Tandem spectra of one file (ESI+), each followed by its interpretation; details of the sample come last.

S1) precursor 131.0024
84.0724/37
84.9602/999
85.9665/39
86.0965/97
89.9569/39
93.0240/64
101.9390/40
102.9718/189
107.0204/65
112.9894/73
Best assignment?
Likely inorganic or metal-containing ion. Elutes at 1.5 min.

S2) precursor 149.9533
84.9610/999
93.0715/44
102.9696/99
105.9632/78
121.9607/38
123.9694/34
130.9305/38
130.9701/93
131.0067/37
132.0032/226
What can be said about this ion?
Likely inorganic or metal-containing ion. Elutes at 1.5 min.

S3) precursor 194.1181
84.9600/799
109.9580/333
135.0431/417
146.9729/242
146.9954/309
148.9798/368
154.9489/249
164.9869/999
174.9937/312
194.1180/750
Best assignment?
Tentative composition C11H16NO2+. Much of the strong signal is not assigned to this ion. Elutes at 1.5 min.

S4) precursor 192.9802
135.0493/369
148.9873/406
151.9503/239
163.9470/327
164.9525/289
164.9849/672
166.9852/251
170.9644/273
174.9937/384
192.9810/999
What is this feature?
Likely inorganic or metal-containing ion. Elutes at 1.5 min.

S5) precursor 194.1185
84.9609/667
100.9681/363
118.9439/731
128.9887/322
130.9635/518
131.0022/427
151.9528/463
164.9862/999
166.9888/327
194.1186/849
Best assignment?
Tentative composition C11H16NO2+. This scan alone may not settle the call. Much of the strong signal is not assigned to this ion. Elutes at 1.5 min.

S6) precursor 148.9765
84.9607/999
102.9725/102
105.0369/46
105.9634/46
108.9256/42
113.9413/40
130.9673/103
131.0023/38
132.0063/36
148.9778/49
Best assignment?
Likely iron adduct ion: FeC2H7NO3+. Elutes at 1.5 min.

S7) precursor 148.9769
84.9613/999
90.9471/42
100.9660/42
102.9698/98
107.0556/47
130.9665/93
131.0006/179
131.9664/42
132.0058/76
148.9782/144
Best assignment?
Likely inorganic or metal-containing ion. Elutes at 1.6 min.

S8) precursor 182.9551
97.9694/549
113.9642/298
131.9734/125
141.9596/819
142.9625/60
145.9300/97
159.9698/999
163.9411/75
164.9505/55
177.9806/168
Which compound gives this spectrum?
Likely inorganic or metal-containing ion. Elutes at 1.6 min.

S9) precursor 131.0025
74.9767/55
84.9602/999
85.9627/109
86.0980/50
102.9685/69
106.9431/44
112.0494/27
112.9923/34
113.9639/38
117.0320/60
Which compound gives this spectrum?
Likely inorganic or metal-containing ion. Elutes at 1.6 min.

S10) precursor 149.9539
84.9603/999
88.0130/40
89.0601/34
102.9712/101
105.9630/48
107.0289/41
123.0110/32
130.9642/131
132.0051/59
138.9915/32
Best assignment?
Likely inorganic or metal-containing ion. Elutes at 1.6 min.

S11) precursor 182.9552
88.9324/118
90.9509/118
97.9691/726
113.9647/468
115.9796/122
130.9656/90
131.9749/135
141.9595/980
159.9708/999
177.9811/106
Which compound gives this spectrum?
Likely inorganic or metal-containing ion. Elutes at 1.6 min.

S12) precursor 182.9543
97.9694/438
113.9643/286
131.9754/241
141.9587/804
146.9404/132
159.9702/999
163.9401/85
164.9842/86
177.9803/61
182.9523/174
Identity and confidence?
Likely inorganic or metal-containing ion. Elutes at 1.6 min.

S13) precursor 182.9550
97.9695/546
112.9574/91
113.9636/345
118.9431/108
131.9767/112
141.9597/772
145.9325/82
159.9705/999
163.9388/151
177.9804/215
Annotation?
Likely inorganic or metal-containing ion. Elutes at 1.7 min.

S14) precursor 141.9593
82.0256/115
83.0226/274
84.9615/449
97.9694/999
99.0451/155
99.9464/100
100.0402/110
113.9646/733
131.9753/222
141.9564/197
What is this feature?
Tentative composition C4NO3S+. This ion alone may not settle the call. Elutes at 1.7 min.

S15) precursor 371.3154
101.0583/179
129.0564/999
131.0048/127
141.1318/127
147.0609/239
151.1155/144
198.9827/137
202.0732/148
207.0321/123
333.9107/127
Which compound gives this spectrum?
Tentative composition C22H43O4+. Much of the strong signal is not assigned to this ion. Elutes at 1.7 min.

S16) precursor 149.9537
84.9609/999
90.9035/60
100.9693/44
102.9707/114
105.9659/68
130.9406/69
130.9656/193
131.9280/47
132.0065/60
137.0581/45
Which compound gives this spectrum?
Likely inorganic or metal-containing ion. Elutes at 1.7 min.

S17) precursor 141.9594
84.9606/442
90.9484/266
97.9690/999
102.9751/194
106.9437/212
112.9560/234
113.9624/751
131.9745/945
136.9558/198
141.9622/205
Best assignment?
Likely inorganic or metal-containing ion. Elutes at 1.7 min.

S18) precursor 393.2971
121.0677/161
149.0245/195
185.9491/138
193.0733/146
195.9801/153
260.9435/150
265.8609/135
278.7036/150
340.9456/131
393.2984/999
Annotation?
Tentative composition C22H42NaO4+. This ion alone may not settle the call. Much of the strong signal is not assigned to this ion. Elutes at 1.7 min.

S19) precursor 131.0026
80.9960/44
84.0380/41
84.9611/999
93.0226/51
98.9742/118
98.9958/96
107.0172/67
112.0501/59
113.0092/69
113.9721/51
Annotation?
Likely inorganic or metal-containing ion. Elutes at 1.7 min.

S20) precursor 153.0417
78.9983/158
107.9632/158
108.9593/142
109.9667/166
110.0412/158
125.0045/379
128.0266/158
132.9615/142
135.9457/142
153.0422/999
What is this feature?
Tentative composition C5H5N4O2+. This scan alone may not settle the call. Much of the strong signal is not assigned to this ion. Elutes at 1.7 min.

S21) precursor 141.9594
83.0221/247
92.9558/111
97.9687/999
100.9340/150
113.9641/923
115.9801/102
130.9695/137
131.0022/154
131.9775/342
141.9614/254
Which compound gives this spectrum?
Likely inorganic or metal-containing ion. Elutes at 1.7 min.

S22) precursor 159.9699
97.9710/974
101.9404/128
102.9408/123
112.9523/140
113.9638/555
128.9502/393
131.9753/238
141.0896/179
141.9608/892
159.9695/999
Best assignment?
Likely inorganic or metal-containing ion. Elutes at 1.7 min.

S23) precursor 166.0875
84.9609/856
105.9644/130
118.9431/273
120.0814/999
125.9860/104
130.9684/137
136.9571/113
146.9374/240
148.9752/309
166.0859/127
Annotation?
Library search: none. No formula scored well. Elutes at 1.7 min.

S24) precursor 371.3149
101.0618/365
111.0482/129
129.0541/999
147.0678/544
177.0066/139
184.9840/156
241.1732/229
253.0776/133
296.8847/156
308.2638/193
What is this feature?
Tentative composition C22H43O4+. Much of the strong signal is not assigned to this ion. Elutes at 1.7 min.

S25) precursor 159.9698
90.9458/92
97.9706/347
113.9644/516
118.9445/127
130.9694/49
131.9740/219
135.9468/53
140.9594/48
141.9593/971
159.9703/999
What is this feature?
Likely inorganic or metal-containing ion. Elutes at 1.7 min.

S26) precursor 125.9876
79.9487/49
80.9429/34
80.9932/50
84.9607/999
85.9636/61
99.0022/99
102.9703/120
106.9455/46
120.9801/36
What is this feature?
Likely magnesium adduct ion: MgC3H4NOS+. Elutes at 1.7 min.

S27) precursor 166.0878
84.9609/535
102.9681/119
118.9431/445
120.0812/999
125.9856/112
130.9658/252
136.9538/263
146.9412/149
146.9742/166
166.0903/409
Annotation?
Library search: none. No formula scored well. Elutes at 1.7 min.

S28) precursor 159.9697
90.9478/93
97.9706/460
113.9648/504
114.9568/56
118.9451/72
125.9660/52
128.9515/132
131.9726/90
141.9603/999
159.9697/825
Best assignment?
Likely inorganic or metal-containing ion. Elutes at 1.8 min.

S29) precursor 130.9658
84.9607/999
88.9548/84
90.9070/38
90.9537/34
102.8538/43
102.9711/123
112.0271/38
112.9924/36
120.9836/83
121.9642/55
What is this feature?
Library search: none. No formula scored well. Losses from the precursor: CO to 102.9711, CH2O2 to 84.9607. Elutes at 1.8 min.

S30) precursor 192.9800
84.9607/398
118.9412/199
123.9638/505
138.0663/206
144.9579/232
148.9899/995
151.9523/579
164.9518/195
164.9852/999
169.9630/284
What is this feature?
Likely inorganic or metal-containing ion. Elutes at 1.8 min.

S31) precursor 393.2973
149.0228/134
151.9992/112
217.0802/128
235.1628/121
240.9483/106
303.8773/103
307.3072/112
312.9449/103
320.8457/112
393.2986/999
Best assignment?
Tentative composition C22H42NaO4+. This ion alone may not settle the call. Elutes at 1.8 min.

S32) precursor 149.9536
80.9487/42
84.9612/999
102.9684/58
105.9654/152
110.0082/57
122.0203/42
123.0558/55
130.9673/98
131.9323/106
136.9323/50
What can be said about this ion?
Likely inorganic or metal-containing ion. Elutes at 1.8 min.

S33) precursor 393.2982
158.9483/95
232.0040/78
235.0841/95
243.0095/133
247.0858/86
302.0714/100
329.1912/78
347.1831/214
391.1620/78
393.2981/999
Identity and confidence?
The ion is C22H42NaO4+. This ion alone may not settle the call. Elutes at 1.8 min.

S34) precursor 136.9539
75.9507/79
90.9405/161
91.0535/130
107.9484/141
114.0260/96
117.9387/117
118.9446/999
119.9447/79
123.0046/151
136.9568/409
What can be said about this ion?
Likely inorganic or metal-containing ion. Elutes at 1.8 min.

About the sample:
Organism or sample type: Mus musculus
MS platform: maXis 4G
Preparation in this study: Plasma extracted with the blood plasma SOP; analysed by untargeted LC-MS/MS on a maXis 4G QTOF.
Run details: group: germ-free mouse
Dataset: Nobel twin study blood plasma
MassIVE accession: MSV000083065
